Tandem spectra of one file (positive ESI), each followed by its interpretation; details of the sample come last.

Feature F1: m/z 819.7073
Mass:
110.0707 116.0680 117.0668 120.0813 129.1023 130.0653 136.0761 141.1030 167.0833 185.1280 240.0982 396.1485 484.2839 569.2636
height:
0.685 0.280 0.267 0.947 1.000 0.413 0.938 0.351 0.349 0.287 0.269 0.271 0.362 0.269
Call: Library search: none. Formula: undetermined. Small ions: 141.1030 C7H13N2O+, 136.0761 C8H10NO+, 130.0653 C9H8N+, 120.0813 C8H10N+. Commonly read as 136.0761 (tyrosine immonium), 130.0653 (indole methylene), 120.0813 (phenylalanine immonium), though other structures fit. Eluted at 7.1 min.

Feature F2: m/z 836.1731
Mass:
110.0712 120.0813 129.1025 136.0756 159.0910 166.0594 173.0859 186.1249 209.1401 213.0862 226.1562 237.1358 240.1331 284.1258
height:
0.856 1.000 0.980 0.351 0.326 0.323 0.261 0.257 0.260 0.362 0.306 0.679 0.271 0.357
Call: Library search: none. Formula: undetermined. Small ions: 120.0813 C8H10N+. Commonly read as 120.0813 (phenylalanine immonium), though other structures fit. Eluted at 6.8 min.

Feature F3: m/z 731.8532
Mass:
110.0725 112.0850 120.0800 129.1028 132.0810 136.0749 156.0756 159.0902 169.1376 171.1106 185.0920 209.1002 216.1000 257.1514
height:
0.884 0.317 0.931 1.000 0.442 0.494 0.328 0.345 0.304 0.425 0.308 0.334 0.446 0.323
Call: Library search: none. Formula: undetermined. Small ions: 132.0810 C9H10N+, 129.1028 C6H13N2O+. Eluted at 6.9 min.

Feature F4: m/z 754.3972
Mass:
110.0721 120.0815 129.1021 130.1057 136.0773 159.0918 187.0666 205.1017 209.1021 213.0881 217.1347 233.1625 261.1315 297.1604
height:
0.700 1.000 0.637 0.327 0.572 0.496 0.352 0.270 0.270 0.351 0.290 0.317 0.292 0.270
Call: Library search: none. Formula: undetermined. Small ions: 120.0815 C8H10N+. Commonly read as 120.0815 (phenylalanine immonium), though other structures fit. Eluted at 7.0 min.

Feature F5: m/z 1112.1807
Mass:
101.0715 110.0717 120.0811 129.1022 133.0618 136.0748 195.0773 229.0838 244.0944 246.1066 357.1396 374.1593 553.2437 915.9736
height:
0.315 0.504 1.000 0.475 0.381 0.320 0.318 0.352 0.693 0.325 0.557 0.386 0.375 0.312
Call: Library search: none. Formula: undetermined. Small ions: 120.0811 C8H10N+, 101.0715 C4H9N2O+. Commonly read as 120.0811 (phenylalanine immonium), though other structures fit. Eluted at 6.9 min.

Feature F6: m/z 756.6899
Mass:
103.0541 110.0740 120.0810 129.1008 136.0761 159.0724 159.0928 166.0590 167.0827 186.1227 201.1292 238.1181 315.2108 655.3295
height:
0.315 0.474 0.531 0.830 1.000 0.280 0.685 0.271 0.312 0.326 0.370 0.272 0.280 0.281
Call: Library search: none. Formula: undetermined. Small ions: 136.0761 C8H10NO+, 120.0810 C8H10N+, 103.0541 C8H7+. Commonly read as 136.0761 (tyrosine immonium), 120.0810 (phenylalanine immonium), though other structures fit. Eluted at 7.0 min.

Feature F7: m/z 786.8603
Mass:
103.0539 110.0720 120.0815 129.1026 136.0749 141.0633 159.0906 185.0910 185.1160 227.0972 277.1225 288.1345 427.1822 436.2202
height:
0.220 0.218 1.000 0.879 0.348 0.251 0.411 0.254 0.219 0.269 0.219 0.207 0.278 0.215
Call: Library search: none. Formula: undetermined. Small ions: 120.0815 C8H10N+, 103.0539 C8H7+. Commonly read as 120.0815 (phenylalanine immonium), though other structures fit. Eluted at 7.1 min.

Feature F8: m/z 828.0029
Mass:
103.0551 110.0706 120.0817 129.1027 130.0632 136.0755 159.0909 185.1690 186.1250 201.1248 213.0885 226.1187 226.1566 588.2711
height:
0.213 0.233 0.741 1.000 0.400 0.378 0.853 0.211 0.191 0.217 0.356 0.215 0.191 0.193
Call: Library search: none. Formula: undetermined. Small ions: 129.1027 C6H13N2O+, 103.0551 C8H7+. Eluted at 7.1 min.

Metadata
Source: Homo sapiens
Mass spectrometer: maXis
Run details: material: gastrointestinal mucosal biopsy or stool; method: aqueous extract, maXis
Dataset: Human dataset
Accession: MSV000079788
